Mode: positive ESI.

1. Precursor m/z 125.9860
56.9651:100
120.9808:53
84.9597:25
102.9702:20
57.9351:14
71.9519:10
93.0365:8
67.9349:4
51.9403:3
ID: Likely inorganic or metal-containing ion. tR 13.7 min.

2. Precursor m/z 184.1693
184.1695:100 C11H22NO+ precursor
55.0545:27 C4H7+
57.9351:27
98.9841:17
69.0700:17 C5H9+
86.0964:14 C5H12N+ (loss of C6H10O)
57.0701:11 C4H9+
116.9718:8
124.9997:7
71.0728:7
53.0026:4 C3HO+
55.0182:4 C3H3O+
60.0809:4 C3H10N+
117.9797:3
79.0542:3 C6H7+
55.9346:3
56.9649:3
161.9702:3
83.0854:3 C6H11+
72.9372:3
84.9596:3
75.9454:2
53.0390:2 C4H5+
154.0567:2
51.0235:2 C4H3+
59.9306:2
95.0490:1 C6H7O+ (loss of C5H15N)
58.0653:1 C3H8N+
69.0087:1
ID: Ion formula probably C11H22NO+. tR 13.8 min.

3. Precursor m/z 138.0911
56.9650:100
109.0522:80 C6H7NO+•
57.9351:65
110.0603:50 C6H8NO+ (loss of C2H4)
65.0388:28 C5H5+ (loss of C3H7NO)
80.0493:25 C5H6N+ (loss of C3H6O)
138.0916:25 C8H12NO+ precursor
116.9716:17
53.0026:7 C3HO+ (loss of C5H11N)
55.9346:7
115.9640:7
121.0648:5 C8H9O+ (loss of NH3)
79.0543:5 C6H7+ (loss of C2H5NO)
92.0492:5 C6H6N+ (loss of C2H6O)
50.0154:4
107.8480:4
63.0233:4 C5H3+ (loss of C3H9NO)
61.0072:4
52.9476:4
ID: Composition C8H12NO+; not identified further. tR 13.8 min.

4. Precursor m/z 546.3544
104.1069:100 C5H14NO+
184.0733:72 C5H15NO4P+
546.3547:45 C28H53NO7P+ precursor
86.0963:41 C5H12N+
71.0729:34
60.0810:26 C3H10N+
98.9842:22 H4O4P+
124.9994:15 C2H6O4P+
56.0498:10 C3H6N+
58.0653:4 C3H8N+
146.9818:3
ID: A weak lead: LPC 20:3, C28H52NO7P, [M+H]+. tR 13.8 min.

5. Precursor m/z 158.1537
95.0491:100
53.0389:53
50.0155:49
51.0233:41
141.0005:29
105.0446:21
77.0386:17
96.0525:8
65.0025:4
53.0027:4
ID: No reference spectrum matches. No confident formula. tR 13.8 min.

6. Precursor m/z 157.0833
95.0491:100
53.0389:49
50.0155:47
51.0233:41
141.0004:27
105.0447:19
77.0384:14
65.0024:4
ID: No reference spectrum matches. Ranked ion formulas (unconfirmed): C6H14NaO3+, score 0.13. tR 13.8 min.

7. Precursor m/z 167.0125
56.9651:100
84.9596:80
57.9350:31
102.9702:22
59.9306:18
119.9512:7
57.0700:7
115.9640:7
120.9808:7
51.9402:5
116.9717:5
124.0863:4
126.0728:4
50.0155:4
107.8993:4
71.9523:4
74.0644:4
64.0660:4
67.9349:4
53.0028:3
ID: Likely inorganic or metal-containing ion. tR 13.8 min.

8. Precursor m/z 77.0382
51.0233:100 C4H3+ (loss of C2H2)
50.0155:40 C4H2+•
77.0386:13 C6H5+ precursor
53.0389:12
53.0025:3
ID: Ion formula probably C6H5+. May be an in-source fragment. tR 13.8 min.

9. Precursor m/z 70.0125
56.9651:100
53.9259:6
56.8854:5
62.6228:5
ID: Likely inorganic or metal-containing ion. A better scan would help confirm this. tR 13.8 min.

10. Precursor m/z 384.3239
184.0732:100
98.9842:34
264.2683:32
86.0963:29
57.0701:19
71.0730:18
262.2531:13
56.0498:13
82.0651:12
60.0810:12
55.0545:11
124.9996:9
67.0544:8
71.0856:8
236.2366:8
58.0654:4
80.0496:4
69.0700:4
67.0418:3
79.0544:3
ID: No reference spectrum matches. No confident formula. Fragments with one fitting formula: 86.0963 C5H12N+, 82.0651 C5H8N+, 71.0856 C5H11+, 67.0544 C5H7+, 60.0810 C3H10N+, 57.0701 C4H9+, 56.0498 C3H6N+, 55.0545 C4H7+. tR 13.8 min.

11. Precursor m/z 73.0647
55.0545:100 C4H7+ (loss of H2O)
73.0649:11 C4H9O+ precursor
60.6805:5
67.6563:4
60.2208:4
56.0497:4
51.3186:4
ID: Ion C4H9O+, likely [M+H]+ of C4H8O; structure open. tR 13.8 min.
Possible structures for C4H8O [M+H]+ (probability): 0.23 Butanone, CCC(C)=O; 0.13 2-methylpropanal, CC(C)C=O; 0.07 Tetrahydrofuran, C1CCOC1; 0.06 3-Buten-1-ol, C=CCCO; 0.03 Cyclobutanol, OC1CCC1; 0.48 not listed

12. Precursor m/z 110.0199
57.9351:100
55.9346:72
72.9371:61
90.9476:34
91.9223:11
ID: Likely inorganic or metal-containing ion. tR 13.8 min.

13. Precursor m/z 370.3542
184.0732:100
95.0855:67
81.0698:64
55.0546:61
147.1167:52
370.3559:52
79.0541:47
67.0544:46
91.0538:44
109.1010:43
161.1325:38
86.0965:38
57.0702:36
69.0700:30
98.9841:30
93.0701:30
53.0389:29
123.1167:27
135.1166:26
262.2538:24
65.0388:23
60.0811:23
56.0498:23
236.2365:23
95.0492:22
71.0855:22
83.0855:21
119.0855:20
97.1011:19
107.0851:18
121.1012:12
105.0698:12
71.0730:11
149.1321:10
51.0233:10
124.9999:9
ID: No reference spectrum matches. No confident formula. Fragments with one fitting formula: 161.1325 C12H17+, 149.1321 C11H17+, 147.1167 C11H15+, 135.1166 C10H15+, 123.1167 C9H15+, 121.1012 C9H13+, 119.0855 C9H11+, 109.1010 C8H13+, 107.0851 C8H11+, 105.0698 C8H9+, 97.1011 C7H13+, 95.0855 C7H11+, 95.0492 C6H7O+, 93.0701 C7H9+, 91.0538 C7H7+, 86.0965 C5H12N+, 83.0855 C6H11+, 81.0698 C6H9+, 79.0541 C6H7+, 71.0855 C5H11+, 69.0700 C5H9+, 67.0544 C5H7+, 65.0388 C5H5+, 60.0811 C3H10N+, 57.0702 C4H9+, 56.0498 C3H6N+, 55.0546 C4H7+, 53.0389 C4H5+, 51.0233 C4H3+. tR 13.8 min.

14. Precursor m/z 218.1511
95.0491:100 C6H7O+
51.0233:84 C4H3+
53.0389:62 C4H5+
50.0155:57 C4H2+•
96.0524:46
141.0004:34
218.1519:33 C12H21NNaO+ precursor
52.0266:28
143.9990:24
161.0261:19
54.0423:18
105.0447:17
77.0386:16 C6H5+
57.0702:15 C4H9+
160.0228:15
51.0189:12
142.9963:11
106.0481:7
53.0025:5 C3HO+
162.0264:4
58.0735:4
97.0559:4
ID: Ion C12H21NNaO+, likely [M+Na]+ of C12H21NO; structure open. Another ion of the same compound would help confirm this. tR 13.8 min.

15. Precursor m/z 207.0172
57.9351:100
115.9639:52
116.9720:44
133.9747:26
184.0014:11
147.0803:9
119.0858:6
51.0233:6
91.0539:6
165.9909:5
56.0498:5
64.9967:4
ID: Likely inorganic or metal-containing ion. tR 13.8 min.

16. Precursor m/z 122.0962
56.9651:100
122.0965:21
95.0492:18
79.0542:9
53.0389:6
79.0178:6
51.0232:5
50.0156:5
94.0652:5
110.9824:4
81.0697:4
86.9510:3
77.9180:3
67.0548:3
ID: Composition C8H12N+; not identified further. A better scan would help confirm this. Much of the strong signal is not assigned to this ion. tR 13.8 min.

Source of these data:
Organism: Homo sapiens
Instrument: Q Exactive
Material: plasma
Clinical group: first episode psychosis
Title: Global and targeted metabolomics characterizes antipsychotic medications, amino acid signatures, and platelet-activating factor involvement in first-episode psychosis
